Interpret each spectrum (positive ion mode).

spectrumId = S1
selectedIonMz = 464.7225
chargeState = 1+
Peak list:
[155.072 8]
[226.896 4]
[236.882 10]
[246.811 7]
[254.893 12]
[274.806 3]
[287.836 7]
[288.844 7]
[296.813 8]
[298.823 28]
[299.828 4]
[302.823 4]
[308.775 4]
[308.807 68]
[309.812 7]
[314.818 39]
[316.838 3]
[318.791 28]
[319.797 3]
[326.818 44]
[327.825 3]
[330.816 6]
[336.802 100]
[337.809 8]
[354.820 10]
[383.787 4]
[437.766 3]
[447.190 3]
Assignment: Reads as inorganic or metal-containing ion. Estimated probability 0.80. RT = 11.2 min

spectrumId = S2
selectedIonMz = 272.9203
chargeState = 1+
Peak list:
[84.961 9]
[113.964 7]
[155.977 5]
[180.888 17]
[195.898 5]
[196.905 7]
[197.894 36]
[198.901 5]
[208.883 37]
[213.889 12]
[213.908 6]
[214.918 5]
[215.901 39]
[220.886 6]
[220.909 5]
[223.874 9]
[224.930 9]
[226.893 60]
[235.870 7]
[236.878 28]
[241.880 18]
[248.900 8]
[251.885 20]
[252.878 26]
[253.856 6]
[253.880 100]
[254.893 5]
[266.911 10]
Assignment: Reads as inorganic or metal-containing ion. Estimated probability 0.80. RT = 11.1 min

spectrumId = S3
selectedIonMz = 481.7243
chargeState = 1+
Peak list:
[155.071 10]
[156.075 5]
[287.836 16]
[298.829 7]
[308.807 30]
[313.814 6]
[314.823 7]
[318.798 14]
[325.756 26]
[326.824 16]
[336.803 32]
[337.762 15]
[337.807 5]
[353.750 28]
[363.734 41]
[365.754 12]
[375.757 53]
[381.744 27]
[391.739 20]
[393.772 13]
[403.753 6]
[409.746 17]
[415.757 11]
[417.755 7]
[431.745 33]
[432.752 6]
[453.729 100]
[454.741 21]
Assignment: Reads as inorganic or metal-containing ion. Estimated probability 0.80. RT = 11.2 min

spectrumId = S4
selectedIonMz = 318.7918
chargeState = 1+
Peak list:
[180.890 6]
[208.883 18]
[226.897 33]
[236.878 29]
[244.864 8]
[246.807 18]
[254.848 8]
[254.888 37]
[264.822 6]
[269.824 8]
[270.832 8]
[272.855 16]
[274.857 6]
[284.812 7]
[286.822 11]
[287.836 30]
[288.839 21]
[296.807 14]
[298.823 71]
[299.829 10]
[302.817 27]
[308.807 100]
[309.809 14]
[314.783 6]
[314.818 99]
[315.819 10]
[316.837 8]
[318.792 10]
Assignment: Reads as inorganic or metal-containing ion. Estimated probability 0.80. RT = 11.2 min

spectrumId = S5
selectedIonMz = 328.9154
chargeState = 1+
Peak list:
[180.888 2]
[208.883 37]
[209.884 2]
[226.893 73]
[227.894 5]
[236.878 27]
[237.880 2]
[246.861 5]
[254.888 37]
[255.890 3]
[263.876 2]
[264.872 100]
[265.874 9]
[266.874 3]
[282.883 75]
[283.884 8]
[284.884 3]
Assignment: Reads as inorganic or metal-containing ion. Estimated probability 0.80. RT = 11.2 min

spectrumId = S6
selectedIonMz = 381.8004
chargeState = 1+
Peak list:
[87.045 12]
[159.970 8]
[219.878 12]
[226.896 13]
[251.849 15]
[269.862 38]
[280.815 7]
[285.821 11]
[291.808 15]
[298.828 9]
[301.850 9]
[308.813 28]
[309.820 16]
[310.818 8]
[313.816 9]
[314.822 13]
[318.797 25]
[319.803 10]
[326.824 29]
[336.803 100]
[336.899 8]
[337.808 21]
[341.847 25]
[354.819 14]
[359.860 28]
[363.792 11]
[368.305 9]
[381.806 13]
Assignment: Reads as inorganic or metal-containing ion. Estimated probability 0.80. RT = 11.3 min

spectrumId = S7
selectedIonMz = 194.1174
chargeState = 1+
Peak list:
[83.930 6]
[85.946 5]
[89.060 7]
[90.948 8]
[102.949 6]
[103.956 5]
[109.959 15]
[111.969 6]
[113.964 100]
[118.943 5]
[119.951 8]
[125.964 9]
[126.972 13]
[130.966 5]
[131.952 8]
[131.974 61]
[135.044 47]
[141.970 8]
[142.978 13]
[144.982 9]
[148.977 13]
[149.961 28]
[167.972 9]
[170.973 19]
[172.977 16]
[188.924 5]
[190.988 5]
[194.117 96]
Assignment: Tentative composition C11H16NO2+. Some main peaks are unassigned, so the spectrum may be mixed. RT = 11.1 min

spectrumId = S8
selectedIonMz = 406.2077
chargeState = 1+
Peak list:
[83.050 2]
[111.044 12] C6H7O2+
[127.077 2]
[129.056 5] C6H9O3+
[155.070 82]
[156.076 8]
[173.081 33]
[174.086 3]
[217.107 19] C10H17O5+
[261.137 6]
[306.816 3]
[336.809 5]
[338.810 5]
[345.161 6]
[383.806 4]
[389.134 5]
[389.180 100] C18H29O9+
[390.183 24]
Assignment: Tentatively 1,4,7,14,17-pentaoxacyclotricosane-8,13,18,23-tetrone, O=C1CCCCC(=O)OCCOC(=O)CCCCC(=O)OCCOCCO1 or a related isomer (C18H28O9, [M+NH4]+). Estimated probability 0.53. RT = 11.1 min.
Ranked candidates for C18H28O9 [M+NH4]+: 1,4,7,14,17-pentaoxacyclotricosane-8,13,18,23-tetrone, O=C1CCCCC(=O)OCCOC(=O)CCCCC(=O)OCCOCCO1, p=0.49; other, p=0.51

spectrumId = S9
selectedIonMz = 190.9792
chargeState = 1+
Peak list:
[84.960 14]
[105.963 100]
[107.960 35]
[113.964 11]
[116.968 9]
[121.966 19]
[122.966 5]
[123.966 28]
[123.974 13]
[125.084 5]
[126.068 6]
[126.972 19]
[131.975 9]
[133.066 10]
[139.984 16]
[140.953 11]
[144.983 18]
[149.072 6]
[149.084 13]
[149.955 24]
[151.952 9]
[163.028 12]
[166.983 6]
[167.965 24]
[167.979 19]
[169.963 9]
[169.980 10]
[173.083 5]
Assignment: Reads as inorganic or metal-containing ion. Estimated probability 0.80. RT = 11.1 min

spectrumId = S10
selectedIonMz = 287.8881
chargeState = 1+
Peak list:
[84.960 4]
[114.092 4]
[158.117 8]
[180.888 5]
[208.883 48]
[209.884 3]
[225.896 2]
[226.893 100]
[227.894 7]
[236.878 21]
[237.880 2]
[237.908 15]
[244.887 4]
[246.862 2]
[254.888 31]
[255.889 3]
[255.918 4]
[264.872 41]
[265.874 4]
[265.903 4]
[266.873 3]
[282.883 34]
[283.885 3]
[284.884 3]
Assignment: Reads as inorganic or metal-containing ion. Estimated probability 0.80. RT = 11.1 min

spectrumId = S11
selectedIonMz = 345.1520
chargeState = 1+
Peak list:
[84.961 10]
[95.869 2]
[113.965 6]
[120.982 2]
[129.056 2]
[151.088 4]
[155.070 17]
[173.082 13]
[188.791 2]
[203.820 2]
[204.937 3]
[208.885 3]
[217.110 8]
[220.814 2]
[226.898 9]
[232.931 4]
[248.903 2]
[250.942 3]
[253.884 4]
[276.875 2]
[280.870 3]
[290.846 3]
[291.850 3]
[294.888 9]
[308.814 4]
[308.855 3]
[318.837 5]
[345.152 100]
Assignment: The ion is C14H26NaO8+. This ion alone may not settle the call. RT = 11.1 min

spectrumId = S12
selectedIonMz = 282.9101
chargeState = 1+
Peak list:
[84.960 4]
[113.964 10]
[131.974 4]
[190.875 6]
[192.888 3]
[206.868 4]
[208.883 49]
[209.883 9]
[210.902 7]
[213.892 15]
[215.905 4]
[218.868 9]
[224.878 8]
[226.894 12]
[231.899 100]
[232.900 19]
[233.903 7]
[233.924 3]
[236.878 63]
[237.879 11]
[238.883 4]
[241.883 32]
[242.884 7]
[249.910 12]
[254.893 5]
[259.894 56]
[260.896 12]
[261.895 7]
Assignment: Reads as inorganic or metal-containing ion. Estimated probability 0.80. RT = 11.1 min

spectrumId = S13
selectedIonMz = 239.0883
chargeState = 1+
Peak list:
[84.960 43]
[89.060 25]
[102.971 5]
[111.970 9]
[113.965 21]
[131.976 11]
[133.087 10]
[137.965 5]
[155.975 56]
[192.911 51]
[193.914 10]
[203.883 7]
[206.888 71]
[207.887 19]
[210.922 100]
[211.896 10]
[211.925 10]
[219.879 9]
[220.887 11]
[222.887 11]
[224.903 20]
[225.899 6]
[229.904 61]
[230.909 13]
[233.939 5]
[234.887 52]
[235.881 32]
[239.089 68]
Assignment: The ion is C10H16NaO5+. This ion alone may not settle the call. Some main peaks are unassigned, so the spectrum may be mixed. RT = 11.1 min

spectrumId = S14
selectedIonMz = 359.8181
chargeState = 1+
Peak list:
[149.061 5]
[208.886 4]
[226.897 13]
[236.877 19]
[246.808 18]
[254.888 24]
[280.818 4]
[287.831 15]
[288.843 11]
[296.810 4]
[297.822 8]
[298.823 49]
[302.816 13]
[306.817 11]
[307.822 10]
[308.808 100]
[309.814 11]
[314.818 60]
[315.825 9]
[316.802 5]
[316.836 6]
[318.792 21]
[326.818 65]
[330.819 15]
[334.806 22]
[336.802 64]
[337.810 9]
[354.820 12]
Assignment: Reads as inorganic or metal-containing ion. Estimated probability 0.80. RT = 11.2 min

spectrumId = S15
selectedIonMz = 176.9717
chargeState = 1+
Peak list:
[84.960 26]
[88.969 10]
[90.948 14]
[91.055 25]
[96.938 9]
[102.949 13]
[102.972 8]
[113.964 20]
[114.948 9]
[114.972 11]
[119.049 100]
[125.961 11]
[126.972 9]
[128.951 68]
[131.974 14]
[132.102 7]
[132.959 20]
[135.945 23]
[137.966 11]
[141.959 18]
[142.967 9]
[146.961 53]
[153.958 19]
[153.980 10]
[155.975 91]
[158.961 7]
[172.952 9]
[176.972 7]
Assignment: Reads as inorganic or metal-containing ion. Estimated probability 0.80. RT = 11.1 min

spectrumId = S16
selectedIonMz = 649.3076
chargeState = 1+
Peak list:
[83.050 3]
[102.930 2]
[111.046 16] C6H7O2+
[127.076 3]
[155.070 100]
[156.076 8]
[173.081 18]
[217.110 28]
[218.112 3]
[389.188 3]
[464.102 2]
[488.822 3]
[605.280 4]
[649.302 15] C30H49O15+ precursor
Assignment: Tentative composition C30H49O15+. Estimated probability 0.66. RT = 11.1 min.
Ranked candidates for C30H48O15 [M+H]+: O=C1CCCCC(=O)OCCOCCOC(=O)CCCCC(=O)OCCOCCOC(=O)CCCCC(=O)OCCOCCO1 (in silico), p=0.22; other, p=0.78

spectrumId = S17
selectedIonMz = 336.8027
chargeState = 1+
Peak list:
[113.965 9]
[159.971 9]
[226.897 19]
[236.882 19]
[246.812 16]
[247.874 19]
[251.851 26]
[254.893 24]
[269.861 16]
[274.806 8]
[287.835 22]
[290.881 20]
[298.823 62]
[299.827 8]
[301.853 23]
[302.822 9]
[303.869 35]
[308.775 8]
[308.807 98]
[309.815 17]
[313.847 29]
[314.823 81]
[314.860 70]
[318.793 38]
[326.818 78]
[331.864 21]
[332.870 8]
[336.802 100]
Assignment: Reads as inorganic or metal-containing ion. Estimated probability 0.80. RT = 11.2 min

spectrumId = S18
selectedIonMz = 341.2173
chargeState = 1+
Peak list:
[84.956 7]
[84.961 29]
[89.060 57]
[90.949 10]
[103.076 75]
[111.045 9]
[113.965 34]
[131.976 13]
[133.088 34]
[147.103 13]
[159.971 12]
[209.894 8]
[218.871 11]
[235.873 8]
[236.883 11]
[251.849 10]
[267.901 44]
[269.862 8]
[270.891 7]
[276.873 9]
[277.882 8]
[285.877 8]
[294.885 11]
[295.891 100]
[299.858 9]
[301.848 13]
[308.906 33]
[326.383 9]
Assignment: Likely formula C15H32O8 ([M+H]+, ion C15H33O8+). Some main peaks are unassigned, so the spectrum may be mixed. RT = 11.1 min

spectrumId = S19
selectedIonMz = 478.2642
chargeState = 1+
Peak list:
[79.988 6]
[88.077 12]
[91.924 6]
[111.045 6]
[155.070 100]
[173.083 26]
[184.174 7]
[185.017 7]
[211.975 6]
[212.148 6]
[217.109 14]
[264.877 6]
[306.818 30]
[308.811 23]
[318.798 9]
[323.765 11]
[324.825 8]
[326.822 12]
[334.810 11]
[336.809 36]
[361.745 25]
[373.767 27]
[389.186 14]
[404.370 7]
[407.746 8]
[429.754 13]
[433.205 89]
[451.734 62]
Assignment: Losses from the precursor: C2H7N to 433.205. Small ions: 88.077 C4H10NO+. RT = 11.3 min

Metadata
Species: Homo sapiens
Acquired on: Q Exactive
Preparation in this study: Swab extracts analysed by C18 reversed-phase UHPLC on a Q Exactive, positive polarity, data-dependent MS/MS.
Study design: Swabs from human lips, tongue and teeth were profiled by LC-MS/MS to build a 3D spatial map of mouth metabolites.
Material: mouth swab
Method: C18 RP-UHPLC, Q Exactive, positive mode
Project: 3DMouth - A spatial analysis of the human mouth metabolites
